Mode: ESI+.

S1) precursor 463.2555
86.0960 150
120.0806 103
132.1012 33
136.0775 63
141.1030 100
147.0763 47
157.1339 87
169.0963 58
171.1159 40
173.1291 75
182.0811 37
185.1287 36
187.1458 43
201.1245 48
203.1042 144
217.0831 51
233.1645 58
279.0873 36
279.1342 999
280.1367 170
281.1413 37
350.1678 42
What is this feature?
Fragments with one fitting formula: 157.1339 C8H17N2O+, 141.1030 C7H13N2O+, 120.0806 C8H10N+, 86.0960 C5H12N+. Often a marker: 86.0960 (leucine or isoleucine immonium); isomers are possible. Formula: undetermined. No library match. Retention time: 3.4 min.

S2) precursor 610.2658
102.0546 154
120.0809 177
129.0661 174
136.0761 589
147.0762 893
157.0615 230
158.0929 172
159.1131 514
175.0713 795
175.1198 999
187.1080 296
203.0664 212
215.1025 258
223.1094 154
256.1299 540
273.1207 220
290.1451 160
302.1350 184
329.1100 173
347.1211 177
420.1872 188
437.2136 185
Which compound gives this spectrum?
Fragments with one fitting formula: 159.1131 C7H15N2O2+, 147.0762 C5H11N2O3+, 136.0761 C8H10NO+, 129.0661 C5H9N2O2+, 120.0809 C8H10N+, 102.0546 C4H8NO2+. Often a marker: 136.0761 (tyrosine immonium), 120.0809 (phenylalanine immonium); isomers are possible. Formula: undetermined. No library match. Retention time: 3.4 min.

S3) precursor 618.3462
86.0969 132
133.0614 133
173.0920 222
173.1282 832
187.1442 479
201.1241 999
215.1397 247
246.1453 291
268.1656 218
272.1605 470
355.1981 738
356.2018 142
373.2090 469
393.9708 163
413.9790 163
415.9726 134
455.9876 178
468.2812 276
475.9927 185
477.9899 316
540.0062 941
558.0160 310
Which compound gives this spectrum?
Ion formula probably C26H48N7O10+. The call may need more than this one scan. (p = 0.57). Retention time: 3.4 min.
Peak assignments: 86.0969 C5H12N+ | 133.0614 C4H9N2O3+ | 173.0920 C7H13N2O3+ | 173.1282 C8H17N2O2+ | 187.1442 C9H19N2O2+ | 201.1241 C9H17N2O3+ | 215.1397 C10H19N2O3+ | 268.1656 C13H22N3O3+ | 272.1605 C12H22N3O4+ | 373.2090 C16H29N4O6+

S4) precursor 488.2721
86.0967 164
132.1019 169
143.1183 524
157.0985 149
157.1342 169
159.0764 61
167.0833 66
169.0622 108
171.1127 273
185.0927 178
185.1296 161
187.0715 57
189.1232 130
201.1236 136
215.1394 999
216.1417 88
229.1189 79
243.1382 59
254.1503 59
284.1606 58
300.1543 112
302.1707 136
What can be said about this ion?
Ion C21H38N5O8+, likely [M+H]+ of C21H37N5O8; structure open. This scan alone may not settle the call. (p = 0.73). Retention time: 3.5 min.
Peak assignments: 86.0967 C5H12N+ | 132.1019 C6H14NO2+ | 143.1183 C7H15N2O+ | 157.1342 C8H17N2O+ | 159.0764 C6H11N2O3+ | 171.1127 C8H15N2O2+ | 185.0927 C8H13N2O3+ | 187.0715 C7H11N2O4+ | 189.1232 C8H17N2O3+ | 201.1236 C9H17N2O3+ | 215.1394 C10H19N2O3+ | 229.1189 C10H17N2O4+ | 243.1382 C16H19O2+ | 254.1503 C12H20N3O3+ | 284.1606 C13H22N3O4+ | 300.1543 C13H22N3O5+ | 302.1707 C13H24N3O5+

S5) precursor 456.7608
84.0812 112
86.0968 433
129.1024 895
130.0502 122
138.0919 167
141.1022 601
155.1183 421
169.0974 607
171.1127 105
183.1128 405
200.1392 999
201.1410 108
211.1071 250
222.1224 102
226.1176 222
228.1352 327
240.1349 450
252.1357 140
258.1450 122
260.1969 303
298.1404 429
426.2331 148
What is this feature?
Fragments with one fitting formula: 169.0974 C8H13N2O2+, 155.1183 C8H15N2O+, 141.1022 C7H13N2O+, 138.0919 C8H12NO+, 130.0502 C5H8NO3+, 129.1024 C6H13N2O+, 86.0968 C5H12N+, 84.0812 C5H10N+. Often a marker: 86.0968 (leucine or isoleucine immonium); isomers are possible. Formula: undetermined. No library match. Retention time: 3.5 min.

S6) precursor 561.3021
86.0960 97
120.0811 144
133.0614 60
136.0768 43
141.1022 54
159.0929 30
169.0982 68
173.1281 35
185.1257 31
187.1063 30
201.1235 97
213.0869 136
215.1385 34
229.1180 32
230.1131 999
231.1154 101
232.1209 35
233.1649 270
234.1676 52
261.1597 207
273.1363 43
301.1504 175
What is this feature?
Ion formula probably C27H41N6O7+. This ion alone may not settle the call. (p = 0.70). Retention time: 3.6 min.
Peak assignments: 86.0960 C5H12N+ | 120.0811 C8H10N+ | 133.0614 C4H9N2O3+ | 141.1022 C7H13N2O+ | 169.0982 C8H13N2O2+ | 201.1235 C9H17N2O3+ | 213.0869 C9H13N2O4+ | 230.1131 C9H16N3O4+ | 233.1649 C14H21N2O+ | 261.1597 C15H21N2O2+ | 301.1504 C12H21N4O5+

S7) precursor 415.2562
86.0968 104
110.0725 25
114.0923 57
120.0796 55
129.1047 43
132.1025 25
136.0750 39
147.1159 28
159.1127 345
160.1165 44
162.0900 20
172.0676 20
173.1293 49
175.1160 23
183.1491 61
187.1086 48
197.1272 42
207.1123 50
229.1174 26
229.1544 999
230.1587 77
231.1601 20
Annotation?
[M+H]+ of C19H34N4O6; a weak lead is CCC(C)C(NC(=O)C1CCCN1C(=O)C(NC(=O)C(N)CO)C(C)C)C(=O)O or something close to it. (p = 0.51). Retention time: 3.6 min.
Peak assignments: 86.0968 C5H12N+ | 114.0923 C6H12NO+ | 159.1127 C7H15N2O2+ | 173.1293 C8H17N2O2+ | 183.1491 C10H19N2O+ | 187.1086 C8H15N2O3+ | 207.1123 C11H15N2O2+ | 229.1544 C11H21N2O3+
Candidates for C19H34N4O6 [M+H]+, with the chance of each: CCC(C)C(NC(=O)C1CCCN1C(=O)C(NC(=O)C(N)CO)C(C)C)C(=O)O, p=0.26 | CC(C)CC(NC(=O)C1CCCN1C(=O)C(NC(=O)C(N)CO)C(C)C)C(=O)O (in silico), p=0.06 | something else, p=0.68

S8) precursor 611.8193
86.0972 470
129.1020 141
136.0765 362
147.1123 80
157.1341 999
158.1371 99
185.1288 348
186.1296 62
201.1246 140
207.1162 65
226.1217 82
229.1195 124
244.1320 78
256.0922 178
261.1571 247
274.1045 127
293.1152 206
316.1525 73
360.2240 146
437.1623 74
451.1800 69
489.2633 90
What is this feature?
Fragments with one fitting formula: 157.1341 C8H17N2O+, 147.1123 C6H15N2O2+, 136.0765 C8H10NO+, 86.0972 C5H12N+. Often a marker: 136.0765 (tyrosine immonium), 86.0972 (leucine or isoleucine immonium); isomers are possible. Formula: undetermined. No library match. Retention time: 3.6 min.

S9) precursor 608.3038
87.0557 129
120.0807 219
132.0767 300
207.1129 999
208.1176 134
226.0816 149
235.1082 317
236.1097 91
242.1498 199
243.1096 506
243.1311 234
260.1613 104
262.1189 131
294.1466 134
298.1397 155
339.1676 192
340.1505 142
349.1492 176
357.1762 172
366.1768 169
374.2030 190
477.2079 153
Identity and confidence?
Ion formula probably C27H42N7O9+. (p = 0.76). Retention time: 3.6 min.
Peak assignments: 87.0557 C3H7N2O+ | 120.0807 C8H10N+ | 132.0767 C4H10N3O2+ | 207.1129 C11H15N2O2+ | 226.0816 C9H12N3O4+ | 235.1082 C12H15N2O3+ | 242.1498 C11H20N3O3+ | 243.1096 C9H15N4O4+ | 243.1311 C6H19N4O6+ | 262.1189 C13H16N3O3+ | 294.1466 C15H16N7+ | 298.1397 C13H20N3O5+ | 357.1762 C15H25N4O6+ | 374.2030 C15H28N5O6+ | 477.2079 C21H29N6O7+

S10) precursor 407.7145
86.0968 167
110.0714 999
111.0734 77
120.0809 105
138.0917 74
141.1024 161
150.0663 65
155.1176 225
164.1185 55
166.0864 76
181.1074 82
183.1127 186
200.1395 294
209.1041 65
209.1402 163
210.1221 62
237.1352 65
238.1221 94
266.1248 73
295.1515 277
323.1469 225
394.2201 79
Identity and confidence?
Fragments with one fitting formula: 141.1024 C7H13N2O+, 138.0917 C8H12NO+, 120.0809 C8H10N+, 110.0714 C5H8N3+, 86.0968 C5H12N+. Often a marker: 110.0714 (histidine immonium), 86.0968 (leucine or isoleucine immonium); isomers are possible. Formula: undetermined. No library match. Retention time: 3.7 min.

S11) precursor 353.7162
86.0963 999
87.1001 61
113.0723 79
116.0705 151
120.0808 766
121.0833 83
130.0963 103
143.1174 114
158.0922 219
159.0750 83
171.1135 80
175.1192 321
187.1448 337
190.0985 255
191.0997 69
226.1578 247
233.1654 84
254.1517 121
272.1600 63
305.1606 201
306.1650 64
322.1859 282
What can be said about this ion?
Fragments with one fitting formula: 120.0808 C8H10N+, 116.0705 C5H10NO2+, 86.0963 C5H12N+. Often a marker: 120.0808 (phenylalanine immonium), 86.0963 (leucine or isoleucine immonium); isomers are possible. Formula: undetermined. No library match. Retention time: 3.7 min.

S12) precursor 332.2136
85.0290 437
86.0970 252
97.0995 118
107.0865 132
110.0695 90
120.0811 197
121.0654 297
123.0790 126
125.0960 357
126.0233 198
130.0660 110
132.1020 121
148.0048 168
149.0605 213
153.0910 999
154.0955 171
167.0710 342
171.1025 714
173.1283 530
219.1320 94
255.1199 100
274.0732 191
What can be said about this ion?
Fragments with one fitting formula: 132.1020 C6H14NO2+, 121.0654 C8H9O+, 120.0811 C8H10N+, 86.0970 C5H12N+, 85.0290 C4H5O2+. Often a marker: 120.0811 (phenylalanine immonium), 86.0970 (leucine or isoleucine immonium); isomers are possible. Formula: undetermined. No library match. Retention time: 3.7 min.

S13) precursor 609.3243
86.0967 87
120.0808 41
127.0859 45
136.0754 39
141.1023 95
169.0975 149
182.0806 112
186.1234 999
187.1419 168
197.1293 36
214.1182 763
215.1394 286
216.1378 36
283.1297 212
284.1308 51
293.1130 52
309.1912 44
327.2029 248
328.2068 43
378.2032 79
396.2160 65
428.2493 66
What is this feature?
Ion formula probably C28H45N6O9+. (p = 0.76). Retention time: 3.7 min.
Peak assignments: 86.0967 C5H12N+ | 120.0808 C8H10N+ | 127.0859 C6H11N2O+ | 141.1023 C7H13N2O+ | 169.0975 C8H13N2O2+ | 182.0806 C9H12NO3+ | 186.1234 C8H16N3O2+ | 214.1182 C9H16N3O3+ | 215.1394 C10H19N2O3+ | 293.1130 C14H17N2O5+ | 378.2032 C19H28N3O5+ | 396.2160 C24H30NO4+ | 428.2493 C19H34N5O6+

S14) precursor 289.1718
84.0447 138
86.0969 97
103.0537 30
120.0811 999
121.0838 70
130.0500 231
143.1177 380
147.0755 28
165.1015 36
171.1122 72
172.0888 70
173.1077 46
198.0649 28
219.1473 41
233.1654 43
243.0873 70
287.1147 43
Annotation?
Fragments with one fitting formula: 120.0811 C8H10N+, 86.0969 C5H12N+, 84.0447 C4H6NO+. Often a marker: 120.0811 (phenylalanine immonium); isomers are possible. Formula: undetermined. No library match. Retention time: 3.8 min.

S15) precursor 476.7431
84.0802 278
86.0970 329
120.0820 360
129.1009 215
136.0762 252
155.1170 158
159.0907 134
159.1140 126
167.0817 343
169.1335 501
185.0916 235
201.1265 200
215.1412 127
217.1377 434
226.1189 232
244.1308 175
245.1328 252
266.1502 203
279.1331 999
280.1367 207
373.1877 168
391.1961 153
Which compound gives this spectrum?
Fragments with one fitting formula: 167.0817 C8H11N2O2+, 136.0762 C8H10NO+, 86.0970 C5H12N+, 84.0802 C5H10N+. Often a marker: 136.0762 (tyrosine immonium), 86.0970 (leucine or isoleucine immonium), 84.0802 (lysine or pipecolate immonium); isomers are possible. Formula: undetermined. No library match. Retention time: 3.8 min.

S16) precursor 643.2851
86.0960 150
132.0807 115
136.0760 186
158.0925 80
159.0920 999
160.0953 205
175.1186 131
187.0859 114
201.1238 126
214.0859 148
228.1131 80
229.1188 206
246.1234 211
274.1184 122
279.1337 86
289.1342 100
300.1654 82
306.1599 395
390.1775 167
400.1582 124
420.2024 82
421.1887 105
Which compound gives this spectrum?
Fragments with one fitting formula: 159.0920 C10H11N2+, 158.0925 C6H12N3O2+, 136.0760 C8H10NO+, 132.0807 C9H10N+, 86.0960 C5H12N+. Often a marker: 159.0920 (tryptophan immonium), 136.0760 (tyrosine immonium); isomers are possible. Formula: undetermined. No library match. Retention time: 3.9 min.

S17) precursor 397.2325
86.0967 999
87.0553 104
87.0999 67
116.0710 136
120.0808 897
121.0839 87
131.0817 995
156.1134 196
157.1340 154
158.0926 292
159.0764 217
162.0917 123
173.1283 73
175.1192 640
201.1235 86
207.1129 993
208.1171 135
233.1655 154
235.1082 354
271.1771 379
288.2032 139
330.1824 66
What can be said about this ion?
Fragments with one fitting formula: 159.0764 C6H11N2O3+, 158.0926 C6H12N3O2+, 157.1340 C8H17N2O+, 131.0817 C5H11N2O2+, 120.0808 C8H10N+, 116.0710 C5H10NO2+, 87.0553 C3H7N2O+, 86.0967 C5H12N+. Often a marker: 120.0808 (phenylalanine immonium), 86.0967 (leucine or isoleucine immonium); isomers are possible. Formula candidates: C19H30N6NaO2+ (100% of fragment height). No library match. Retention time: 3.9 min.

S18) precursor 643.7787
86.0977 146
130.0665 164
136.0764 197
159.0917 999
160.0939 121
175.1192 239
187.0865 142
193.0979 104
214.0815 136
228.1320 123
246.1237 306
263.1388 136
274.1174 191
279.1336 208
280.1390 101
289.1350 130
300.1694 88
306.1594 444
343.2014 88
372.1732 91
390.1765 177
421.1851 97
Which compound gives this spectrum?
Fragments with one fitting formula: 159.0917 C10H11N2+, 136.0764 C8H10NO+. Often a marker: 159.0917 (tryptophan immonium), 136.0764 (tyrosine immonium); isomers are possible. Formula: undetermined. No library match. Retention time: 3.9 min.

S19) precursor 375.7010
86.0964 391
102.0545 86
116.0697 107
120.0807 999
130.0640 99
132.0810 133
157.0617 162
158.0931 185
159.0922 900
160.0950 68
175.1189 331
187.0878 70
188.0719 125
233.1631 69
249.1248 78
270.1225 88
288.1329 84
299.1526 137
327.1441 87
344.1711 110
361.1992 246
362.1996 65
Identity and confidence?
Fragments with one fitting formula: 159.0922 C10H11N2+, 132.0810 C9H10N+, 120.0807 C8H10N+, 102.0545 C4H8NO2+, 86.0964 C5H12N+. Often a marker: 159.0922 (tryptophan immonium), 120.0807 (phenylalanine immonium), 86.0964 (leucine or isoleucine immonium); isomers are possible. Formula: undetermined. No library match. Retention time: 3.9 min.

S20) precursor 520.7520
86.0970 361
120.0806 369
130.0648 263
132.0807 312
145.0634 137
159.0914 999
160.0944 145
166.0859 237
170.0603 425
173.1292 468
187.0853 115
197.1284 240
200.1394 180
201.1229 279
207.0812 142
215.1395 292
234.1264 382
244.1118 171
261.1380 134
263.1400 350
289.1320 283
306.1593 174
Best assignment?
Fragments with one fitting formula: 159.0914 C10H11N2+, 132.0807 C9H10N+, 130.0648 C9H8N+, 120.0806 C8H10N+, 86.0970 C5H12N+. Often a marker: 159.0914 (tryptophan immonium), 130.0648 (indole methylene), 120.0806 (phenylalanine immonium); isomers are possible. Formula: undetermined. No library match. Retention time: 3.9 min.

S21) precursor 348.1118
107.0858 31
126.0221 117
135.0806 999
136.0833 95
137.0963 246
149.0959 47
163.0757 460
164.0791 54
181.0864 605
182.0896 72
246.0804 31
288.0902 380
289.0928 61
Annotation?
Ion formula probably C14H22NO7S+. (p = 0.70). Retention time: 4.0 min.
Peak assignments: 126.0221 C2H8NO3S+ | 135.0806 C9H11O+ | 137.0963 C9H13O+ | 149.0959 C10H13O+ | 163.0757 C10H11O2+ | 181.0864 C10H13O3+ | 288.0902 C12H18NO5S+ (C2H4O2 lost)

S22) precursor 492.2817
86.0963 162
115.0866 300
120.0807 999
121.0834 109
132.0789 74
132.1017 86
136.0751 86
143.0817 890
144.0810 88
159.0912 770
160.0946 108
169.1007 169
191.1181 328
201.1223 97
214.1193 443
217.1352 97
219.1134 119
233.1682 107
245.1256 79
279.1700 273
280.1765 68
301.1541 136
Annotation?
Ion formula probably C24H38N5O6+. (p = 0.52). Retention time: 4.0 min.
Peak assignments: 86.0963 C5H12N+ | 115.0866 C5H11N2O+ | 120.0807 C8H10N+ | 132.1017 C6H14NO2+ | 136.0751 C8H10NO+ | 143.0817 C6H11N2O2+ | 144.0810 C10H10N+ | 159.0912 C10H11N2+ | 169.1007 C13H13+ | 191.1181 C11H15N2O+ | 214.1193 C9H16N3O3+ | 219.1134 C12H15N2O2+ | 279.1700 C15H23N2O3+ | 301.1541 C17H21N2O3+
Candidates for C24H37N5O6 [M+H]+, with the chance of each: CC(C)CC(NC(=O)C(C)NC(=O)C(C)NC(=O)C(C)NC(=O)C(N)Cc1ccccc1)C(=O)O, p=0.07 | CCC(C)C(NC(=O)C(N)Cc1ccccc1)C(=O)NC(C)C(=O)NC(C)C(=O)NC(C)C(=O)O (in silico), p=0.03 | something else, p=0.90

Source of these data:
Organism or sample type: Kyphosus
Instrument: maXis
Preparation in this study: Digesta homogenized in 50% MeOH/H2O (1:20 w/v), extracted at 4 C, dried, reconstituted with sulfadimethoxine internal standard. Kinetex polar C18 column, water/acetonitrile with 0.1% formic acid, Bruker maXis HD qToF, ESI positive, DDA.
Study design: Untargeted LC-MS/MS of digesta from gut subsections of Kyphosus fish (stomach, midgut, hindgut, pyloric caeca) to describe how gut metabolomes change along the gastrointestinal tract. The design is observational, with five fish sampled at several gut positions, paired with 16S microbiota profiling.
Sample: extract: 50% MeOH/H2O; method: polar C18, ESI positive, DDA, maXis HD; gut section: midgut 3; material: gut digesta
Study: Fishgut Samples from Kona June 2019
MassIVE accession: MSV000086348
